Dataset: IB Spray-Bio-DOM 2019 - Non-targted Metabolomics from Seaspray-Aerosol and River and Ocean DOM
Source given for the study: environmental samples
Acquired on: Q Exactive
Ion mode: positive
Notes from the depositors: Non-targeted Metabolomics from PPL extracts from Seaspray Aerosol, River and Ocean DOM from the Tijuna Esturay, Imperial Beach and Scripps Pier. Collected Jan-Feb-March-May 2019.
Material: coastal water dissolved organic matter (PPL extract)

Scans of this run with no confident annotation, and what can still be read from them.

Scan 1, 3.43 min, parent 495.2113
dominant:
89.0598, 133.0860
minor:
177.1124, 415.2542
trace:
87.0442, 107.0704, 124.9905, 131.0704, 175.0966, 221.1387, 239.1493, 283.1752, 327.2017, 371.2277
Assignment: [M+H]+ of C18H38O13S; best candidate, uncertain: O=S(=O)(O)OCCOCCOCCOCCOCCOCCOCCOCCOCCO. Likely class: Organic sulfuric acids and derivatives. Estimated probability 0.52.
Ranked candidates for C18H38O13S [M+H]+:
O=S(=O)(O)OCCOCCOCCOCCOCCOCCOCCOCCOCCO, p=0.52
other, p=0.48
Annotated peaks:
415.2542 C18H39O10+
177.1124 C8H17O4+
89.0598 C4H9O2+
87.0442 C4H7O2+

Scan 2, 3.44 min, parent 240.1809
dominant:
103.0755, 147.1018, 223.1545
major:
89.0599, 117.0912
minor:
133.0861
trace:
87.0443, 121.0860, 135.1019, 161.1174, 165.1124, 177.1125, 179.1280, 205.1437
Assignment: [M+NH4]+ of C10H22O5; best candidate, uncertain: Tetraglyme, COCCOCCOCCOCCOC. Likely class: Organooxygen compounds. Estimated probability 0.64.
Ranked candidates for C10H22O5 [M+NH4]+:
Tetraglyme, COCCOCCOCCOCCOC, p=0.64
2-[2-[2-(3-methoxypropoxy)ethoxy]ethoxy]ethanol, COCCCOCCOCCOCCO, p=0.05
OCCCOCCCOCCOCCO (in silico), p=0.03
other, p=0.28
Annotated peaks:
223.1545 C10H23O5+
205.1437 C10H21O4+
147.1018 C7H15O3+
117.0912 C6H13O2+
103.0755 C5H11O2+
89.0599 C4H9O2+

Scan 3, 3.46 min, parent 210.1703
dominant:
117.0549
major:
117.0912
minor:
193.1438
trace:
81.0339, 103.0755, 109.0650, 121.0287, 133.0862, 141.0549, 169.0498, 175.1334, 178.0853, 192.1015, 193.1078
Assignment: C9H24NO4+; most likely C9H20O4 as [M+NH4]+. No structure assigned. Much of the strong signal is not assigned to this ion.

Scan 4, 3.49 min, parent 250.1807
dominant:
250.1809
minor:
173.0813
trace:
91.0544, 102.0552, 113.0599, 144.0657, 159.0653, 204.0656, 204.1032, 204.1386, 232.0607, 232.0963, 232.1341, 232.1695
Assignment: Ion formula probably C15H24NO2+.

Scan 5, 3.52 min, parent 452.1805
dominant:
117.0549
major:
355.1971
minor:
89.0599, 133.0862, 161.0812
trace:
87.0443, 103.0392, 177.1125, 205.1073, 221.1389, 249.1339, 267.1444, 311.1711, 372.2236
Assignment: C15H34NO12S+; most likely C15H30O12S as [M+NH4]+. No structure assigned. Likely class: Organic sulfuric acids and derivatives. Estimated probability 0.80.
Ranked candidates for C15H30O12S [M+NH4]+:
COC(=O)COCCOCCOCCOCCOCCOCCOS(=O)(=O)O (in silico), p=0.16
other, p=0.84
Annotated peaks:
372.2236 C15H34NO9+
355.1971 C15H31O9+
177.1125 C8H17O4+
161.0812 C7H13O4+
117.0549 C5H9O3+
89.0599 C4H9O2+

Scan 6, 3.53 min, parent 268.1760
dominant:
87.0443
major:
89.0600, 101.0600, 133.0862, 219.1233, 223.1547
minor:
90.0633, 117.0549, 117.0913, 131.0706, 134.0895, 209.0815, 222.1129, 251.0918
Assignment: C11H26NO6+; most likely C11H22O6 as [M+NH4]+. No structure assigned. This scan alone may not settle the call. Estimated probability 0.84.
Annotated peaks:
223.1547 C10H23O5+
219.1233 C10H19O5+
131.0706 C6H11O3+
117.0913 C6H13O2+
117.0549 C5H9O3+
101.0600 C5H9O2+
89.0600 C4H9O2+
87.0443 C4H7O2+

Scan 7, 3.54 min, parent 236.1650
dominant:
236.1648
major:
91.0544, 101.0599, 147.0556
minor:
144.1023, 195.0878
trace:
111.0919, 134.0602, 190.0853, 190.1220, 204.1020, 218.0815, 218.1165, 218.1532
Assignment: C14H22NO2+; most likely C14H21NO2 as [M+H]+. No structure assigned. This scan alone may not settle the call. Estimated probability 0.87.
Annotated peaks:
236.1648 C14H22NO2+ precursor
190.1220 C12H16NO+
144.1023 C7H14NO2+
134.0602 C8H8NO+
101.0599 C5H9O2+
91.0544 C7H7+

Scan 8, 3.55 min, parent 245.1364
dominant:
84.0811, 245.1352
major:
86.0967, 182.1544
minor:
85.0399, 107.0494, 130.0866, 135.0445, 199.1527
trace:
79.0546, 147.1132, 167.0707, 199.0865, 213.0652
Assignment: Small ions: 86.0967 C5H12N+, 85.0399 C3H5N2O+, 84.0811 C5H10N+, 79.0546 C6H7+.

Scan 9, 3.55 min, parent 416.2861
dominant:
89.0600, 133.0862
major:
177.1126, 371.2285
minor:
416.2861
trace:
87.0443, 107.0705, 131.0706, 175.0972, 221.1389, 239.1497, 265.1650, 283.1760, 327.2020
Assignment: C18H42NO9+; most likely C18H38O9 as [M+NH4]+. No structure assigned. Estimated probability 0.84.
Ranked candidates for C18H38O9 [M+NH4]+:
3,6,9,12,15,18,21,24-octaoxahexacosan-1-ol, CCOCCOCCOCCOCCOCCOCCOCCOCCO, p=0.41
other, p=0.59
Annotated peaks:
416.2861 C18H42NO9+ precursor
371.2285 C16H35O9+
327.2020 C14H31O8+
283.1760 C12H27O7+
221.1389 C10H21O5+
177.1126 C8H17O4+
89.0600 C4H9O2+

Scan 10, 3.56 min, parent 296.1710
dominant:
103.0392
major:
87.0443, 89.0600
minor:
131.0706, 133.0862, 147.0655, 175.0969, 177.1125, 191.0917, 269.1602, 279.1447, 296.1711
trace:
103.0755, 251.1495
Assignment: [M+NH4]+ of C12H22O7; best candidate, uncertain: 1,4,7,10,13,16-hexaoxacyclooctadecan-2-one, O=C1COCCOCCOCCOCCOCCO1. Estimated probability 0.66.
Ranked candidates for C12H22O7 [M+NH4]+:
1,4,7,10,13,16-hexaoxacyclooctadecan-2-one, O=C1COCCOCCOCCOCCOCCO1, p=0.66
other, p=0.34
Annotated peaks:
296.1711 C12H26NO7+ precursor
279.1447 C12H23O7+
269.1602 C11H25O7+
251.1495 C11H23O6+
191.0917 C8H15O5+
177.1125 C8H17O4+
175.0969 C8H15O4+
147.0655 C6H11O4+
131.0706 C6H11O3+
103.0755 C5H11O2+
103.0392 C4H7O3+
89.0600 C4H9O2+
87.0443 C4H7O2+

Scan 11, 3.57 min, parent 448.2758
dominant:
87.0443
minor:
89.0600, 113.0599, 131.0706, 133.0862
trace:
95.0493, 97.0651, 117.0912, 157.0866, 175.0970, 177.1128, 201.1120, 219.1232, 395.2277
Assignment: Ion formula probably C18H42NO11+. Estimated probability 0.66.
Annotated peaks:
219.1232 C10H19O5+
175.0970 C8H15O4+
131.0706 C6H11O3+
113.0599 C6H9O2+
95.0493 C6H7O+
89.0600 C4H9O2+
87.0443 C4H7O2+

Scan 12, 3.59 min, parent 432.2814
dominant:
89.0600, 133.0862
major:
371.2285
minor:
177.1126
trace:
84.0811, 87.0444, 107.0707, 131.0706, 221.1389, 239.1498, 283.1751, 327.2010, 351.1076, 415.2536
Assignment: Likely Nonaethylene glycol, OCCOCCOCCOCCOCCOCCOCCOCCOCCO (C18H38O10, [M+NH4]+). Likely class: Organooxygen compounds. Estimated probability 0.71.
Ranked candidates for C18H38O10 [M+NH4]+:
Nonaethylene glycol, OCCOCCOCCOCCOCCOCCOCCOCCOCCO, p=0.71
other, p=0.29
Annotated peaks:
371.2285 C16H35O9+ (*OCCOCCOCCOCCOCCOCCOCCOCCO)
177.1126 C8H17O4+ (*CCOCCOCCOCCO)
89.0600 C4H9O2+ (*CCOCCO)
87.0444 C4H7O2+

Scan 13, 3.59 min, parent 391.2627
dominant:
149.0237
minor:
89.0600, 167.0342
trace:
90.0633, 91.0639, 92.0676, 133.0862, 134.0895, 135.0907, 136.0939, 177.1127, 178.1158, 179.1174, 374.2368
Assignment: Tentative formulas, best first: C19H39N2O4S+ 0.89. Top candidate: [M+H]+ of C19H38N2O4S. Under C19H39N2O4S+: fragment formulas: 374.2368 C19H36NO4S+, 167.0342 C8H7O4+, 149.0237 C8H5O3+.

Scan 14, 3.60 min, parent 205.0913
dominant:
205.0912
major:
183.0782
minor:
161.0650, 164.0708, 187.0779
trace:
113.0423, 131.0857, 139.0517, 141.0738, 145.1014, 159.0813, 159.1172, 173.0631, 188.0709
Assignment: Small ions: 159.1172 C12H15+, 145.1014 C11H13+, 131.0857 C10H11+.

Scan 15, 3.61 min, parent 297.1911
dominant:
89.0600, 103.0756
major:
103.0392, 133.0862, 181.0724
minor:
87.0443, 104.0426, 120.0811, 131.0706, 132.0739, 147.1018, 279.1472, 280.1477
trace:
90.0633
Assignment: Small ions: 147.1018 C7H15O3+, 120.0811 C8H10N+, 103.0756 C5H11O2+, 89.0600 C4H9O2+, 87.0443 C4H7O2+. Tentative formulas, best first: C13H29O7+ 0.32.
